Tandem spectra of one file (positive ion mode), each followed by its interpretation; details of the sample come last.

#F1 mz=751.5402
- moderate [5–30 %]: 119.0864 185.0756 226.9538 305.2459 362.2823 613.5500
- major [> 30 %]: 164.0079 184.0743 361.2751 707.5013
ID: Tentatively the lipid SM 37:6;O3 (C42H75N2O7P, [M+H]+). (p = 0.56). RT 2408 s.
Peaks:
- 707.5013 = C41H72O7P+
- 119.0864 = C9H11+

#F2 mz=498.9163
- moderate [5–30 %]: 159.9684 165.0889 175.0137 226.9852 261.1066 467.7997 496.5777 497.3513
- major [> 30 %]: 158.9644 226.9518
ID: Reads as inorganic or metal-containing ion. (p = 0.80). RT 2523 s.

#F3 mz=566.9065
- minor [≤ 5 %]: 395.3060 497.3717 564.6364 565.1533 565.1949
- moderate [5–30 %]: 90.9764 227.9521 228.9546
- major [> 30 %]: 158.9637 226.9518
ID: Reads as inorganic or metal-containing ion. (p = 0.80). RT 2533 s.

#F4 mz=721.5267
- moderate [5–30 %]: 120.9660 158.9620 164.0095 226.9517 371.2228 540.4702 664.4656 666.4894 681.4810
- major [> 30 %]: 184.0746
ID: Ion C41H74N2O6P+, likely [M+H]+ of C41H73N2O6P; structure open. Class: Sphingolipids. (p = 0.76). RT 2553 s.
Peaks:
- 666.4894 = C38H69NO6P+
- 664.4656 = C38H67NO6P+
- 164.0095 = C4H7NO4P+

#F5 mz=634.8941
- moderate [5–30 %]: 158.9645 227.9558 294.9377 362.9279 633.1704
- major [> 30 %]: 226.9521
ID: Reads as inorganic or metal-containing ion. (p = 0.80). RT 2568 s.

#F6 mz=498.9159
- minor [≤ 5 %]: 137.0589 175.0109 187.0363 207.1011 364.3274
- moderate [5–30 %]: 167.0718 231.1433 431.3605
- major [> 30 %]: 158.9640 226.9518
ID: Reads as inorganic or metal-containing ion. (p = 0.80). RT 2578 s.

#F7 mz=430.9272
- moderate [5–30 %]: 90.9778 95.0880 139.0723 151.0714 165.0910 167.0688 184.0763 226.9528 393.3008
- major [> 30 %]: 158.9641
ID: Reads as inorganic or metal-containing ion. A better scan would help confirm this. (p = 0.78). RT 2595 s.

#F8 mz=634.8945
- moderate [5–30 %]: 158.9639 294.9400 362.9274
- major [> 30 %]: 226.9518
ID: Reads as inorganic or metal-containing ion. (p = 0.80). RT 2619 s.

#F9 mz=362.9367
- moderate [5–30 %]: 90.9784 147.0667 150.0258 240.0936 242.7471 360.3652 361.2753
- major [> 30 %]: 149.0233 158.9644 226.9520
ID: Reads as inorganic or metal-containing ion. (p = 0.80). RT 2621 s.

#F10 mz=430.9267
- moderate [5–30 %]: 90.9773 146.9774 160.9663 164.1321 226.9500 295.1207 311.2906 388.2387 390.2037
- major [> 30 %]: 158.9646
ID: Reads as inorganic or metal-containing ion. (p = 0.80). RT 2683 s.

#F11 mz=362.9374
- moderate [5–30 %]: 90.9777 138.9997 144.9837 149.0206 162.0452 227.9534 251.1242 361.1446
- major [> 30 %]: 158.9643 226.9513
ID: Reads as inorganic or metal-containing ion. (p = 0.80). RT 2686 s.

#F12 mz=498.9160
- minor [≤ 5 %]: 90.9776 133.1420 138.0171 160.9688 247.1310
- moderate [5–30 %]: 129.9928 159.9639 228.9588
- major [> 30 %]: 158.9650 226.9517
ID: Reads as inorganic or metal-containing ion. (p = 0.80). RT 2687 s.

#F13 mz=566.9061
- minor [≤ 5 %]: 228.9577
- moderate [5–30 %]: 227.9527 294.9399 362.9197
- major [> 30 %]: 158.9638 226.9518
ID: Reads as inorganic or metal-containing ion. (p = 0.80). RT 2779 s.

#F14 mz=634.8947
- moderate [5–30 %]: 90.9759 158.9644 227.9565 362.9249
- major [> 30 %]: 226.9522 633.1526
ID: Reads as inorganic or metal-containing ion. (p = 0.80). RT 2792 s.

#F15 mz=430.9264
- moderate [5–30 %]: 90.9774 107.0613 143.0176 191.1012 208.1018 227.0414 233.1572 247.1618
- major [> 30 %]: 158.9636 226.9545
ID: Reads as inorganic or metal-containing ion. (p = 0.80). RT 2851 s.

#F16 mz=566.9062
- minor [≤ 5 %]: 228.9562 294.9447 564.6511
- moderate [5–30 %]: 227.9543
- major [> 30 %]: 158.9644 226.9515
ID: Reads as inorganic or metal-containing ion. (p = 0.80). RT 2867 s.

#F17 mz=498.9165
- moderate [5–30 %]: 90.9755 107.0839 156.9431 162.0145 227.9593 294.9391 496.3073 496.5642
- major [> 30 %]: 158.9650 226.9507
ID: Reads as inorganic or metal-containing ion. (p = 0.80). RT 2884 s.

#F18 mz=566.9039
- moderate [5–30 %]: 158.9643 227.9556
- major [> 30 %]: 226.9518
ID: Reads as inorganic or metal-containing ion. (p = 0.80). RT 2913 s.

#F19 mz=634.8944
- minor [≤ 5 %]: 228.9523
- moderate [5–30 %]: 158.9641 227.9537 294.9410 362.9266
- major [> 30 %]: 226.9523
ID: Reads as inorganic or metal-containing ion. (p = 0.80). RT 2920 s.

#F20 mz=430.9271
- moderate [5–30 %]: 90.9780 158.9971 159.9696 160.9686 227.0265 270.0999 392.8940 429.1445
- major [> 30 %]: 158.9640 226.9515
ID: Reads as inorganic or metal-containing ion. (p = 0.80). RT 2921 s.

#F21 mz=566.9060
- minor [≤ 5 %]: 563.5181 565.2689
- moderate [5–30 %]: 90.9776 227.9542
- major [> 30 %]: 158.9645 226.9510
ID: Reads as inorganic or metal-containing ion. (p = 0.80). RT 2955 s.

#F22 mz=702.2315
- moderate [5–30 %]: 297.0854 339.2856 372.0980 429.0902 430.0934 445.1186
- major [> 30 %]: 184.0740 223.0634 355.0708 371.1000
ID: Reads as siloxane background ion. A better scan would help confirm this. (p = 0.93). RT 3104 s.

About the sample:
Organism or sample type: Homo sapiens
MS platform: maXis
Sample: method: maXis instrument, HPLC; material: sputum; clinical group: cystic fibrosis
Project: CF sputum HPLC CF v non-CF maxis
Keywords: Cystic Fibrosis
Repository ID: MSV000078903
